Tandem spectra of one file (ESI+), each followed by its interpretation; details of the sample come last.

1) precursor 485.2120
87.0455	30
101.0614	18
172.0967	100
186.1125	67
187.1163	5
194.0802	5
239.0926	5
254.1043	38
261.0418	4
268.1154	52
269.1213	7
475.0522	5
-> Likely formula C10H17NO5 ([2M+Na]+, ion C20H34N2NaO10+). Another ion of the same compound would help confirm this. Elutes at 2.3 min.
Assigned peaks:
  268.1154: C11H19NNaO5+
  261.0418: C13H9O6+
  254.1043: C12H16NO5+
  239.0926: C12H15O5+
  194.0802: C8H13NNaO3+
  186.1125: C9H16NO3+
  172.0967: C8H14NO3+

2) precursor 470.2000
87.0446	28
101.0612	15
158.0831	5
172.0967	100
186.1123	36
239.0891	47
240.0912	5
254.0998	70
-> Fragments with one fitting formula: 87.0446 C4H7O2+. Elutes at 2.3 min.

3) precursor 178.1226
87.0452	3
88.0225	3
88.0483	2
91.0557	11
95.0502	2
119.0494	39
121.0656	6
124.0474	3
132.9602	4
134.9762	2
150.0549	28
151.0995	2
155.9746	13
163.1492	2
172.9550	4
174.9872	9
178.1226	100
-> Composition C11H16NO+; not identified further. Elutes at 2.4 min.

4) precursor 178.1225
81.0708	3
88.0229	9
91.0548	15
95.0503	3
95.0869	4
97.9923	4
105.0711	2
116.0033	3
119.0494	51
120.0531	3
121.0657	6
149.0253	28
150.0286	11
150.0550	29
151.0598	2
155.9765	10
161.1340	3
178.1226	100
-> Composition C11H16NO+; not identified further. Elutes at 4.5 min.

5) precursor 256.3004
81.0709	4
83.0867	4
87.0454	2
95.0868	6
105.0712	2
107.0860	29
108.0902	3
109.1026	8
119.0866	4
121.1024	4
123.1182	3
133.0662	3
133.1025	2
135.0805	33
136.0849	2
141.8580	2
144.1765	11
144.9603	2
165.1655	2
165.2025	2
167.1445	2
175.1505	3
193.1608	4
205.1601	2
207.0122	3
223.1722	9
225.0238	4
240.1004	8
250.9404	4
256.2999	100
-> Composition C17H38N+; not identified further. This scan alone may not settle the call. Elutes at 4.9 min.

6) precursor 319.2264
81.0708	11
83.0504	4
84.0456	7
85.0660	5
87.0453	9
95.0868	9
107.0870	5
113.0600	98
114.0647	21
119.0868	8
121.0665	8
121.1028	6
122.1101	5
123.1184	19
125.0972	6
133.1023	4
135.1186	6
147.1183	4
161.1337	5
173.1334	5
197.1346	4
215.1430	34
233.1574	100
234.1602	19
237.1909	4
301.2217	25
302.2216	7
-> Likely formula C20H30O3 ([M+H]+, ion C20H31O3+). Elutes at 5.0 min.

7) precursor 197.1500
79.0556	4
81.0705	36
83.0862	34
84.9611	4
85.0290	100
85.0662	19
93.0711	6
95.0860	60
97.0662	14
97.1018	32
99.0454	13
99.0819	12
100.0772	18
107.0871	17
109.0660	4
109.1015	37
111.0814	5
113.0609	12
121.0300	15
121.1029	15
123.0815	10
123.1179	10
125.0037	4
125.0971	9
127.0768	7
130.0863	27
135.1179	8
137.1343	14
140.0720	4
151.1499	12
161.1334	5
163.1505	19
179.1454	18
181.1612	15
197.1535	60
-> No annotation. Elutes at 5.0 min.

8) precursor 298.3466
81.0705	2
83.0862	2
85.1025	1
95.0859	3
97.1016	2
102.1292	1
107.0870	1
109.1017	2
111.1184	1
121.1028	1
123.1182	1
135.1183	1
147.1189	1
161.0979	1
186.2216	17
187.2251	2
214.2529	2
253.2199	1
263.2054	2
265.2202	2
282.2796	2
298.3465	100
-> Candidate ion formulas, none certain: C20H44N+ (score 0.72, explains 53%). Top candidate: [M+H]+ of C20H43N. Assuming C20H44N+: main product ions: 214.2529 C14H32N+, 186.2216 C12H28N+, 97.1016 C7H13+, 85.1025 C6H13+, 83.0862 C6H11+. Elutes at 5.1 min.

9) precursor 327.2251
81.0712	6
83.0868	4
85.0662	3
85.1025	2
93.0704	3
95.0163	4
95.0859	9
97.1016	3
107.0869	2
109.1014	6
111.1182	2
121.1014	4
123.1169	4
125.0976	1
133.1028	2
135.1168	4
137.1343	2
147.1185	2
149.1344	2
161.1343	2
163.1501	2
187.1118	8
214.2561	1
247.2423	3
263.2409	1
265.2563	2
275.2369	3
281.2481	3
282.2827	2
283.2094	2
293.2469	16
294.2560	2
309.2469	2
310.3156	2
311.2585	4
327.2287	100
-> Fragments with one fitting formula: 123.1169 C9H15+, 121.1014 C9H13+, 109.1014 C8H13+, 97.1016 C7H13+, 95.0859 C7H11+, 93.0704 C7H9+. Elutes at 5.5 min.

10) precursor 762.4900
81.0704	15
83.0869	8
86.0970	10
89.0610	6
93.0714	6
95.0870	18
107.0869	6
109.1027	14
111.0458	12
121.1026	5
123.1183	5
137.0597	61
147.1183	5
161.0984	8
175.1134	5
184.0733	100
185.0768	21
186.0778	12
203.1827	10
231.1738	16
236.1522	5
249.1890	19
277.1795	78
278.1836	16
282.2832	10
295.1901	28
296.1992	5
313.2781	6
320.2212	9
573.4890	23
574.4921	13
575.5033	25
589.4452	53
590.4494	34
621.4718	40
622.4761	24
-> Losses from the precursor: C2H8NO4P to 621.4718. Fragments with one fitting formula: 147.1183 C11H15+, 86.0970 C5H12N+, 81.0704 C6H9+. Elutes at 5.6 min.

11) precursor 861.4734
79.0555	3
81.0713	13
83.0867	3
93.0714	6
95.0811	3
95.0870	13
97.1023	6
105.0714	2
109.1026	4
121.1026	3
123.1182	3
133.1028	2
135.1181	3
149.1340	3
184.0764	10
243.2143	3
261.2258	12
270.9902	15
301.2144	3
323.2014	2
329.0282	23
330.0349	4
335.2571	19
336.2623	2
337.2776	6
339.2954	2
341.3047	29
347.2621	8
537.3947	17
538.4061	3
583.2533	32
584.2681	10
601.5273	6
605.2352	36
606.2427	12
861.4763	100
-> Fragments with one fitting formula: 149.1340 C11H17+, 135.1181 C10H15+, 97.1023 C7H13+, 83.0867 C6H11+. Elutes at 5.7 min.

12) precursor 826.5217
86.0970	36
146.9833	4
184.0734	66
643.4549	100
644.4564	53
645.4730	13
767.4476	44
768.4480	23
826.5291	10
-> Likely formula C42H78NO11P ([M+Na]+, ion C42H78NNaO11P+). Likely class: Glycerophospholipids. Elutes at 5.7 min.
Ranked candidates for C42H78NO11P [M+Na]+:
  CCCCCCCCCCCCCCCC(=O)OCC(COP(=O)([O-])OCC[N+](C)(C)C)OC(=O)CC=CCC1C(O)CC(O)C1C=CC(O)CCCCC: 15%
  CCCCCCCCCCCCCCCC(=O)OC(COC(=O)CC=CCC1C(O)CC(O)C1C=CC(O)CCCCC)COP(=O)([O-])OCC[N+](C)(C)C: 5%
  something else: 80%
Assigned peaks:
  826.5291: precursor
  768.4480: C38H68NNaO11P+ loss of C4H10
  767.4476: C39H69NaO11P+ loss of C3H9N
  146.9833: C2H5NaO4P+
  86.0970: C5H12N+

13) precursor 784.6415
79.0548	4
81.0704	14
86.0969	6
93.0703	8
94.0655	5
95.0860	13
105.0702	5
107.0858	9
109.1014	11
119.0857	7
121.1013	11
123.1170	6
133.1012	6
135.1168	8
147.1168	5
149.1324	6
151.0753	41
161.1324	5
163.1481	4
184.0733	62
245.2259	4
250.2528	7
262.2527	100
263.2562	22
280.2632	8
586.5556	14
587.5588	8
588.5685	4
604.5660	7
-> Fragments with one fitting formula: 149.1324 C11H17+, 135.1168 C10H15+, 133.1012 C10H13+, 123.1170 C9H15+, 121.1013 C9H13+, 119.0857 C9H11+, 109.1014 C8H13+, 107.0858 C8H11+, 95.0860 C7H11+, 93.0703 C7H9+, 86.0969 C5H12N+, 81.0704 C6H9+. Elutes at 5.8 min.

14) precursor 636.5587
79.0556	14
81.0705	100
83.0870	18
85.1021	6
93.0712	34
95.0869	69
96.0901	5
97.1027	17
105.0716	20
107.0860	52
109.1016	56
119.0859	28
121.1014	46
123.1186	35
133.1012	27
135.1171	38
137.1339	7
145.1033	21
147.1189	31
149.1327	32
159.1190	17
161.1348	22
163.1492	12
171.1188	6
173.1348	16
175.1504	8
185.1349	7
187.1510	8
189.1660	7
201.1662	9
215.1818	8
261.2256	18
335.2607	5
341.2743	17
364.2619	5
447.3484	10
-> Fragments with one fitting formula: 163.1492 C12H19+, 149.1327 C11H17+, 137.1339 C10H17+, 135.1171 C10H15+, 133.1012 C10H13+, 121.1014 C9H13+, 119.0859 C9H11+, 109.1016 C8H13+, 107.0860 C8H11+, 85.1021 C6H13+, 81.0705 C6H9+. Elutes at 5.8 min.

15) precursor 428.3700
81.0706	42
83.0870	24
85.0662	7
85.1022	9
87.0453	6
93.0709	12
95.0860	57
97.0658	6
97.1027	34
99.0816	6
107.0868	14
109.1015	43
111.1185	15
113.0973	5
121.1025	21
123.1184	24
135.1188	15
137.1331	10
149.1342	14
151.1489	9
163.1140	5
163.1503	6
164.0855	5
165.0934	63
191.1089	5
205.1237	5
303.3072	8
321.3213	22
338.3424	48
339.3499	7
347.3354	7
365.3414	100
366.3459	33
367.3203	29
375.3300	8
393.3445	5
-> Fragments with one fitting formula: 151.1489 C11H19+, 137.1331 C10H17+, 121.1025 C9H13+, 113.0973 C7H13O+, 109.1015 C8H13+, 107.0868 C8H11+, 99.0816 C6H11O+, 97.0658 C6H9O+, 95.0860 C7H11+, 93.0709 C7H9+, 85.1022 C6H13+, 81.0706 C6H9+. Elutes at 5.8 min.

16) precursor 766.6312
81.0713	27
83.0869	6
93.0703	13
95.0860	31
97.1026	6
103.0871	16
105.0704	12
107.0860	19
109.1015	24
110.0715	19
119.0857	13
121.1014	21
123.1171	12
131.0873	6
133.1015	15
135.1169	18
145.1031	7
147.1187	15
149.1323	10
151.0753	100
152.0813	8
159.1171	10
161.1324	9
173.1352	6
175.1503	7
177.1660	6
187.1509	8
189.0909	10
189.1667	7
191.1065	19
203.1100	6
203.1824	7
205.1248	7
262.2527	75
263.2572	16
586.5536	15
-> Fragments with one fitting formula: 159.1171 C12H15+, 135.1169 C10H15+, 133.1015 C10H13+, 123.1171 C9H15+, 121.1014 C9H13+, 119.0857 C9H11+, 110.0715 C5H8N3+, 109.1015 C8H13+, 107.0860 C8H11+, 105.0704 C8H9+, 103.0871 C4H11N2O+, 95.0860 C7H11+, 93.0703 C7H9+. Elutes at 5.9 min.

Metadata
Organism or sample type: Zea mays
Instrument: Q-Exactive
Health: healthy
Method: Q-Exactive LC-MS/MS
Data set: 3D-Maize I
Repository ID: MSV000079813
